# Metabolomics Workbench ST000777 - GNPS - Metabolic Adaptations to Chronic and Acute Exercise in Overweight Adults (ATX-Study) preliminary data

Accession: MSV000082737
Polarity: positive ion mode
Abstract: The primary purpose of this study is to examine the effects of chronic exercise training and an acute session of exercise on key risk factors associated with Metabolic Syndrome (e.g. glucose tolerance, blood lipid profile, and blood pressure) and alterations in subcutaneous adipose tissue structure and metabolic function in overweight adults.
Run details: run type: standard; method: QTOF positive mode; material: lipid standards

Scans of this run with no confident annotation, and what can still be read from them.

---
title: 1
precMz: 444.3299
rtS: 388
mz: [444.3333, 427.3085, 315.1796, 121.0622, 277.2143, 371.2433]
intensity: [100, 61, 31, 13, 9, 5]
ion: ["precursor", "C24H43O6+ loss of NH3", "C16H27O6+", null, null, "C20H35O6+ loss of C4H11N"]
Annotation: [M+NH4]+ of C24H42O6; best candidate, uncertain: CC(C)(C)CC(C)(C)c1ccc(OCCOCCOCCOCCOCCO)cc1. This scan alone may not settle the call. Estimated probability 0.59.
Possible structures for C24H42O6 [M+NH4]+ (probability): 0.59 CC(C)(C)CC(C)(C)c1ccc(OCCOCCOCCOCCOCCO)cc1; 0.41 something else

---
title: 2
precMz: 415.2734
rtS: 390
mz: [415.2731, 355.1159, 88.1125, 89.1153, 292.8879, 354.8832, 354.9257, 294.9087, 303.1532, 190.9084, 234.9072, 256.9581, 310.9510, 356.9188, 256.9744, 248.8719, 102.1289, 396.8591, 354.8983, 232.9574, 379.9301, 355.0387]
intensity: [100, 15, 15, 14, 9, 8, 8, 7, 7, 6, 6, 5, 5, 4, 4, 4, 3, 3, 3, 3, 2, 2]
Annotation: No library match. Formula: undetermined. By mass alone: 102.1289 C6H16N+, 88.1125 C5H14N+.

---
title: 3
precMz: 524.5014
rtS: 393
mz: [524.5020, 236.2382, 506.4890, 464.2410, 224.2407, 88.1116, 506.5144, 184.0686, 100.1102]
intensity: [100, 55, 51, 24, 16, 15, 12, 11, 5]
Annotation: Ion formula probably C33H66NO3+. Another ion of the same compound would help confirm this.

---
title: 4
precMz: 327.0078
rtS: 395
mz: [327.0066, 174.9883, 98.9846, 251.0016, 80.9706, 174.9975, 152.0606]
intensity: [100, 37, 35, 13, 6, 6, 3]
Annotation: Ion formula probably C9H19Cl3O4P+.

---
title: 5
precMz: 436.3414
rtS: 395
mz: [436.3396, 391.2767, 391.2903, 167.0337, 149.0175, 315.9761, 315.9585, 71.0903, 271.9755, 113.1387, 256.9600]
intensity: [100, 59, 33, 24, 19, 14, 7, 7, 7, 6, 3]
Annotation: Composition C26H46NO4+; not identified further. This scan alone may not settle the call.

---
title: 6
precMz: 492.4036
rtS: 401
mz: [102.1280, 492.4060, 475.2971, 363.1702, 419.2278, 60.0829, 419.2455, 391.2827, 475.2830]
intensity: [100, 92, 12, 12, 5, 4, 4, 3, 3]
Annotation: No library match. Formula candidates: C30H54NO4+ (score 0.26, explains 37%). By mass alone: 102.1280 C6H16N+.

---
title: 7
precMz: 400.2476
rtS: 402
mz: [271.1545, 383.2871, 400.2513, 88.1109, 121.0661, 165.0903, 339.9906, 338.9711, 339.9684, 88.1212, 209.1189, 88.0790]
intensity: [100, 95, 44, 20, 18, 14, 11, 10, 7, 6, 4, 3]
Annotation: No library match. Formula: undetermined. By mass alone: 121.0661 C8H9O+, 88.1109 C5H14N+.

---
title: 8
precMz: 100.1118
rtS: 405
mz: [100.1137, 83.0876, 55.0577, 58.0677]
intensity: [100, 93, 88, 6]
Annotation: Ion formula probably C6H14N+. This scan alone may not settle the call.

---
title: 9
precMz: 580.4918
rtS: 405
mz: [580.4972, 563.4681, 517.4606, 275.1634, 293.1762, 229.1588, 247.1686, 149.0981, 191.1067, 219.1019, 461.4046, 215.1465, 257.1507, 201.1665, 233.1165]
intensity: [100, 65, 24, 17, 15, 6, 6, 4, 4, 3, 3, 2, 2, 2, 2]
ion: ["precursor", "C35H63O5+ loss of NH3", "C34H61O3+ loss of CH5NO2", "C17H23O3+", "C17H25O4+", "C16H21O+", "C16H23O2+", null, "C12H15O2+", "C13H15O3+", null, null, null, null, null]
Annotation: Ion C35H66NO5+, likely [M+NH4]+ of C35H62O5; structure open. Estimated probability 0.89.

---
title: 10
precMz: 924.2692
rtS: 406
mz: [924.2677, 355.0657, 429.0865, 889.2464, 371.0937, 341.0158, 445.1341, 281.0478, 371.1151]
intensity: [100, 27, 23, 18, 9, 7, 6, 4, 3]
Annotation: Likely siloxane background ion. Estimated probability 0.95.

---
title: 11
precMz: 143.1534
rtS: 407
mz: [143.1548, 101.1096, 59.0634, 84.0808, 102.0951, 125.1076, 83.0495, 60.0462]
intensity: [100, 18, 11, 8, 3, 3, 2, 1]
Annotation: Ion formula probably C8H19N2+. This scan alone may not settle the call.

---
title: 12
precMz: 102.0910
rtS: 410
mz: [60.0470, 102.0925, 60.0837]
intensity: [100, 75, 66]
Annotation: Ion formula probably C5H12NO+.

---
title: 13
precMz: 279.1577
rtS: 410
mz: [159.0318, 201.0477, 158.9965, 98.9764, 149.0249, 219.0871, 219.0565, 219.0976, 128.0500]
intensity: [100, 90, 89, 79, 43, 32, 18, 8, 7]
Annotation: Likely calcium adduct ion: CaC10H27N2O4+. Estimated probability 0.73.

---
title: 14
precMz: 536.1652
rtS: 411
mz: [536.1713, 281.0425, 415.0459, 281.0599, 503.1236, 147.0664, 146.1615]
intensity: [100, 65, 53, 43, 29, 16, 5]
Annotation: Likely siloxane background ion. This scan alone may not settle the call. Estimated probability 0.92.

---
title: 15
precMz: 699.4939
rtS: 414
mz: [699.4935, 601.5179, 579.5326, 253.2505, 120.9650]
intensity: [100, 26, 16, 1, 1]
ion: ["precursor", "C37H70NaO4+ loss of H3PO4", "C35H72NaO4+", null, null]
Annotation: Ion formula probably C37H73NaO8P+. This scan alone may not settle the call. Estimated probability 0.69.

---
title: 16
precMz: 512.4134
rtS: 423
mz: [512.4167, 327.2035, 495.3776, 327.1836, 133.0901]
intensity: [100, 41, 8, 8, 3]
ion: ["precursor", "C14H31O8+", null, null, null]
Annotation: Ion C26H58NO8+, likely [M+NH4]+ of C26H54O8; structure open. Estimated probability 0.81.
Possible structures for C26H54O8 [M+NH4]+ (probability): 0.48 Dodecylheptaglycol, CCCCCCCCCCCCOCCOCCOCCOCCOCCOCCOCCO; 0.52 something else

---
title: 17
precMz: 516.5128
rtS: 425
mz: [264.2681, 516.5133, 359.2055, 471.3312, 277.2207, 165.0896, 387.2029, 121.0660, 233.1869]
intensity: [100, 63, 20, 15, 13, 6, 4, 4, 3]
ion: ["C18H34N+", "precursor", null, null, null, null, null, null, null]
Annotation: A weak lead: Cer 35:1;O2, C35H69NO3, [M+H-2H2O]+. Estimated probability 0.67.

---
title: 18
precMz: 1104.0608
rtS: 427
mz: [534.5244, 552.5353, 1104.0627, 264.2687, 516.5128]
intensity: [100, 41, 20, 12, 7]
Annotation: Ion formula probably C70H139N2O6+. Much of the strong signal is not assigned to this ion.

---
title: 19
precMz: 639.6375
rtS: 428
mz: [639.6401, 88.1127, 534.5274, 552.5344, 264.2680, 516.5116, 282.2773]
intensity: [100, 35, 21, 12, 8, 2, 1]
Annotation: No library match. Formula candidates: C40H83N2O3+ (score 0.56, explains 65%). Top candidate: [M+H]+ of C40H82N2O3. If C40H83N2O3+: peaks explained: 552.5344 C35H70NO3+, 264.2680 C18H34N+, 88.1127 C5H14N+.

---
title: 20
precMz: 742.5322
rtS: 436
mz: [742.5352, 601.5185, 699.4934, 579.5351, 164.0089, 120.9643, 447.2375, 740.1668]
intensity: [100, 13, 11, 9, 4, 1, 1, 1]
ion: ["precursor", "C37H70NaO4+", "C37H73NaO8P+ loss of C2H5N", null, "C2H8NNaO4P+", null, null, null]
Annotation: A weak lead: PE 34:0, C39H78NO8P, [M+Na]+. Estimated probability 0.66.

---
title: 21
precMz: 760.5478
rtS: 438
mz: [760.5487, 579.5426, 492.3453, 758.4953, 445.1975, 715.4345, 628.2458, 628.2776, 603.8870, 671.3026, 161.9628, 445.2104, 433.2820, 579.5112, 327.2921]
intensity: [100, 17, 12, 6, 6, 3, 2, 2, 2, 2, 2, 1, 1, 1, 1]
ion: ["precursor", null, "C25H51NO6P+", null, null, null, null, null, null, null, null, null, null, null, null]
Annotation: Ion formula probably C41H79NO9P+.

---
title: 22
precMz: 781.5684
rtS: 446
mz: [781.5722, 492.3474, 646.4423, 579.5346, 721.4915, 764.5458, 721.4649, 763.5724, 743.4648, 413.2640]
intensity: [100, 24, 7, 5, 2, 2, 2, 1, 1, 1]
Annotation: Ion formula probably C43H83NaO8P+. Another ion of the same compound would help confirm this.
